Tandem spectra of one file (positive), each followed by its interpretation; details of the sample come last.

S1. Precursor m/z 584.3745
104.1079  1.00 C5H14NO+; 113.0577  0.11 C6H9O2+; 119.0822  0.09; 123.0455  0.10 C7H7O2+; 124.9914  0.09; 131.0802  0.09; 149.1463  0.10; 166.0673  0.11; 173.1321  0.09 C13H17+; 184.0734  0.81; 189.1702  0.10; 198.0867  0.11 C6H17NO4P+; 226.9488  0.16; 258.1086  0.09; 321.1431  0.09; 343.1966  0.10; 371.2130  0.10; 433.2109  0.10; 436.8970  0.09; 534.3497  0.09 C27H53NO7P+; 547.2944  0.12; 584.3696  0.55 C31H55NO7P+ precursor
What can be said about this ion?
Tentative composition C31H55NO7P+. Eluted at 361 s.

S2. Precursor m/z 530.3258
104.1075  0.45 C5H14NO+; 137.0599  0.09 C8H9O2+; 146.9819  0.36; 168.0815  0.27 C12H10N+; 169.0896  0.10; 184.0725  0.10; 185.0762  0.09 C7H14NaO4+; 255.3096  0.10; 258.1060  0.09; 263.1695  0.10; 281.0923  0.10; 289.1516  0.17 C12H27NaO4P+; 325.2741  0.23; 358.0315  0.10; 396.8172  0.11; 437.2032  0.14; 440.2070  0.10; 469.2635  0.19 C23H43NaO6P+; 471.2510  1.00 C22H41NaO7P+; 472.2513  0.23; 473.2520  0.22; 520.3208  0.10
Annotation?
Tentative composition C25H50NNaO7P+. Estimated probability 0.58. Eluted at 371 s.

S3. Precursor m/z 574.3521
74.9370  0.10; 104.1069  0.27 C5H14NO+; 105.1105  0.10; 159.1120  0.10; 162.1337  0.09; 184.0026  0.09; 184.0737  1.00; 187.1528  0.10; 201.0274  0.09; 202.0615  0.10 C8H13NO3P+; 223.0116  0.09; 258.1105  0.11; 265.9853  0.11; 313.2743  0.09 C19H37O3+; 361.2351  0.09 C22H33O4+; 369.1952  0.19; 371.1748  0.11; 509.2438  0.10; 513.1946  0.09; 528.9946  0.10; 572.8054  0.10; 574.3453  0.13 C29H53NO8P+ precursor
Annotation?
Tentative composition C29H53NO8P+. Estimated probability 0.61. Eluted at 374 s.

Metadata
Source given for the study: Scleractinia
Mass spectrometer: maXis
Preparation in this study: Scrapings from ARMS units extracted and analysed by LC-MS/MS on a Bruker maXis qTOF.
Run details: method: maXis qTOF LC-MS; setting: coral reef with pH gradient, Papua New Guinea; material: ARMS unit scrapings
Dataset: Papua New Guinea pH gradient ARMS
